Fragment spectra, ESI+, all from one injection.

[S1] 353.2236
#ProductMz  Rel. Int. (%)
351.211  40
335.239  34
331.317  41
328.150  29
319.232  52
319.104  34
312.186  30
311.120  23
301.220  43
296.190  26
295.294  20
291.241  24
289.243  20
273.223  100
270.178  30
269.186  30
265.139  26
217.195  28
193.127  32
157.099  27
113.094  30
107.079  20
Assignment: Tentative composition C22H29N2O2+. This scan alone may not settle the call. Some main peaks are unassigned, so the spectrum may be mixed. Retention time: 5.3 min.

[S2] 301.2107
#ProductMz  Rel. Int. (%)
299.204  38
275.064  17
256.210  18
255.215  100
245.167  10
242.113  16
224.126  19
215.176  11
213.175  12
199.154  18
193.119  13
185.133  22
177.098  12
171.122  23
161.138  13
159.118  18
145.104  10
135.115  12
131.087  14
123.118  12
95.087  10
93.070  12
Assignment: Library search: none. Formula: undetermined. Low-mass fragments fit 123.118 C9H15+, 93.070 C7H9+. Retention time: 5.0 min.

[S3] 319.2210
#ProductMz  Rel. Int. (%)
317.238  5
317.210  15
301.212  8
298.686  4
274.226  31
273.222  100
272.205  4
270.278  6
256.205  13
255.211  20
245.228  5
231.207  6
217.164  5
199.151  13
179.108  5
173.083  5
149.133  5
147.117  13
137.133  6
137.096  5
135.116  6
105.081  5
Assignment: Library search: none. Formula: undetermined. Low-mass fragments fit 149.133 C11H17+, 137.133 C10H17+. Retention time: 5.3 min.

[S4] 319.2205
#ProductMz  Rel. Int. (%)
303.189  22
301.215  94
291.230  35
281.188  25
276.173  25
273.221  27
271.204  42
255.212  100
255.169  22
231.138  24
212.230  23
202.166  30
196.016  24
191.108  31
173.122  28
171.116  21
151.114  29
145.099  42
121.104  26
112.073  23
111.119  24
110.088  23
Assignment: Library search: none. Formula: undetermined. Retention time: 5.4 min.

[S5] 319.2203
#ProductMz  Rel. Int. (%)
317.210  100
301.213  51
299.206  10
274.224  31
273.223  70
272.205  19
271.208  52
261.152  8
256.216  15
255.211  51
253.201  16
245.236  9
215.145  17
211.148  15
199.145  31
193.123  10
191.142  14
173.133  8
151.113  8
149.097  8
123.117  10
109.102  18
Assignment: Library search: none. Formula: undetermined. Low-mass fragments fit 123.117 C9H15+, 109.102 C8H13+. Retention time: 4.8 min.

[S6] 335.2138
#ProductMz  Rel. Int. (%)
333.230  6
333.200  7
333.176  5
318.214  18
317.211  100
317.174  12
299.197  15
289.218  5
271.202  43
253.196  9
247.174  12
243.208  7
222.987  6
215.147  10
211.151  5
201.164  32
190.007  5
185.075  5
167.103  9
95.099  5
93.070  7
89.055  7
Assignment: Tentative composition C15H31N2O6+. Another ion of the same compound would help confirm this. Some main peaks are unassigned, so the spectrum may be mixed. Retention time: 5.1 min.

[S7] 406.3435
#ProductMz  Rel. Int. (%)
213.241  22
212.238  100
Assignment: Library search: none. Formula candidates: C24H44N3O2+ (score 0.29, explains 64%). Retention time: 4.9 min.

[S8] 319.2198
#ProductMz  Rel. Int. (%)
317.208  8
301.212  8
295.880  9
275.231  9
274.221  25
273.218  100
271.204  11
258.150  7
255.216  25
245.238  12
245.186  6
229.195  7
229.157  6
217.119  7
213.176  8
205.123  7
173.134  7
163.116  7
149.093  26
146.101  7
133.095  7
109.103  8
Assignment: Tentative composition C20H29O3+. The selected precursor is its M+2 isotope peak. Confidence 0.63. Retention time: 5.3 min.

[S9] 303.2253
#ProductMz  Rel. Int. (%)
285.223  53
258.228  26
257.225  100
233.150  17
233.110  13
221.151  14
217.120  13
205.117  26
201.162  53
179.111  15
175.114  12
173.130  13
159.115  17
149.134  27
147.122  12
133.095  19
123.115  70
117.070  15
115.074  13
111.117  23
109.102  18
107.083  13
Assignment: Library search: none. Formula: undetermined. Low-mass fragments fit 111.117 C8H15+, 109.102 C8H13+. Retention time: 5.3 min.

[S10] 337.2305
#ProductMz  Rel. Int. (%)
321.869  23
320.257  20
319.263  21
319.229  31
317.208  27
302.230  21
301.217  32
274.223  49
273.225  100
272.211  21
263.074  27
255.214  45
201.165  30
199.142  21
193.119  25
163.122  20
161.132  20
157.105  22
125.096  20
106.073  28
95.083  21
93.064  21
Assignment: Tentative composition C20H31O4+. The selected precursor is its M+2 isotope peak. Retention time: 5.2 min.

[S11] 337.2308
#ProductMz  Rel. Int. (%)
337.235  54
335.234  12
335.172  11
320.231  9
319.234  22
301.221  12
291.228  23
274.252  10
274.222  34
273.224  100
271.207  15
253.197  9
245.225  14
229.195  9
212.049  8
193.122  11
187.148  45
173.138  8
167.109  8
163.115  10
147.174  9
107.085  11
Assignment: Tentative composition C20H31O4+. The selected precursor is its M+2 isotope peak. Confidence 0.67. Retention time: 5.1 min.

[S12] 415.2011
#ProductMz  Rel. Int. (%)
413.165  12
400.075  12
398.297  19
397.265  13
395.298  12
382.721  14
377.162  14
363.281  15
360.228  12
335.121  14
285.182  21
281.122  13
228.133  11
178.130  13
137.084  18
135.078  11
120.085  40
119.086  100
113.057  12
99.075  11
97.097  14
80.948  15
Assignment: [M]+ of C26H27N2O3; best candidate, uncertain: tetramethylrhodamine ethyl ester(1+), CCOC(=O)c1ccccc1-c1c2ccc(=[N+](C)C)cc-2oc2cc(N(C)C)ccc12. Retention time: 5.3 min.

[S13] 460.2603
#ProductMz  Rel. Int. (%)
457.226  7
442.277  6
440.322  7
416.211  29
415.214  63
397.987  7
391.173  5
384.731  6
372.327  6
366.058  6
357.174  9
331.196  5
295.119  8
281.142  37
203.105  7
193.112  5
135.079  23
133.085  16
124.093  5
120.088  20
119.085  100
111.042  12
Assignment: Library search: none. Formula candidates: C28H34N3O3+ (score 0.11, explains 74%). Retention time: 5.3 min.

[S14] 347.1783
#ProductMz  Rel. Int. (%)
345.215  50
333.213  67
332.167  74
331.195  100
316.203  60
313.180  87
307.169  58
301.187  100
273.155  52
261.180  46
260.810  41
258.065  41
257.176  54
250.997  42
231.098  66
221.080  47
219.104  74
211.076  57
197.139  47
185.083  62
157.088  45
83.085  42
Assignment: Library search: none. Formula: undetermined. Precursor loses C3H2O3 to 261.180. Low-mass fragments fit 83.085 C6H11+. Retention time: 5.2 min.

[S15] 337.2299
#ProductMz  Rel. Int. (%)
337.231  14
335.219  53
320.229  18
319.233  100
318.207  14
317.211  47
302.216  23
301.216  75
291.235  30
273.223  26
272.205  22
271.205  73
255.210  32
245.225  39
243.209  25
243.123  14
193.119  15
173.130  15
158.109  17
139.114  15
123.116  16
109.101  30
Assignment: Tentative composition C20H31O4+. The selected precursor is its M+2 isotope peak. Confidence 0.75. Retention time: 5.4 min.

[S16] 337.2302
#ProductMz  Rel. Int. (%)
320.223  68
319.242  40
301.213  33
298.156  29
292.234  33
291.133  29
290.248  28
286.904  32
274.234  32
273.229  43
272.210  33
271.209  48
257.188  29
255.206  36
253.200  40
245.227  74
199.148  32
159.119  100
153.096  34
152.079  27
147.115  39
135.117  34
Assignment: Tentative composition C20H31O4+. The selected precursor is its M+2 isotope peak. Retention time: 5.4 min.

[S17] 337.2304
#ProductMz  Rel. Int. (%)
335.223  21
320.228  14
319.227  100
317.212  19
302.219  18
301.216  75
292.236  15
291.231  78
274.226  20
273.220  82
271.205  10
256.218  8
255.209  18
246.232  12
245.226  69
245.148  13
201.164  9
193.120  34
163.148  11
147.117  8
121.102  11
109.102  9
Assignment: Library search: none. Formula: undetermined. Low-mass fragments fit 121.102 C9H13+, 109.102 C8H13+. Retention time: 4.8 min.

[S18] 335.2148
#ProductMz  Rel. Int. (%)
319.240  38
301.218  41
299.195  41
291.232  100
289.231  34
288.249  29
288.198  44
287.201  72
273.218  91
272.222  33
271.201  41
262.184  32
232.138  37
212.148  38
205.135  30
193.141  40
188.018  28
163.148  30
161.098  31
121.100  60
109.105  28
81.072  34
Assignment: Tentative composition C20H29O4+. The selected precursor is its M+2 isotope peak. Retention time: 5.3 min.

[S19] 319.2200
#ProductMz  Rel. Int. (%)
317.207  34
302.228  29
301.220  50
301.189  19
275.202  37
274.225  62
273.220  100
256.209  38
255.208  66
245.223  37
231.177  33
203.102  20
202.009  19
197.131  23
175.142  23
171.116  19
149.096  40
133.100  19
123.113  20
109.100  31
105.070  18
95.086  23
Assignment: Tentative composition C20H29O3+. The selected precursor is its M+2 isotope peak. Confidence 0.63. Retention time: 5.3 min.

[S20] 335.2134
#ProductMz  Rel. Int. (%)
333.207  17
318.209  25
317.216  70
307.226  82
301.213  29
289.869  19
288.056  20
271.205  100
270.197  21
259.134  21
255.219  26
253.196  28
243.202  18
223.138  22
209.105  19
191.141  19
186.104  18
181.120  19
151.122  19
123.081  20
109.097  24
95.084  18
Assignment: Tentative composition C20H29O4+. The selected precursor is its M+2 isotope peak. Retention time: 5.4 min.

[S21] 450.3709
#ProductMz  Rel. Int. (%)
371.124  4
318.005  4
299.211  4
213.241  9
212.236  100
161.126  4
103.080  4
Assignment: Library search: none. Formula candidates: C31H48NO+ (score 0.09, explains 29%). Retention time: 5.0 min.

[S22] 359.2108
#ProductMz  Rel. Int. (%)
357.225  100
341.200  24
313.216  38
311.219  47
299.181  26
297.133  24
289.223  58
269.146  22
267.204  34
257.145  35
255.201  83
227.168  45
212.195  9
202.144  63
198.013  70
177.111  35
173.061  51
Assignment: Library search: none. Formula: undetermined. Precursor loses H2O to 341.200, C5H8O4 to 227.168. Retention time: 5.3 min.

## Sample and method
Organism or sample type: Homo sapiens
MS platform: maXis
Preparation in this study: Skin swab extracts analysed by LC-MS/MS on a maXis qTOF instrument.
This injection: material: skin swab extract
Project: skin swabs
MassIVE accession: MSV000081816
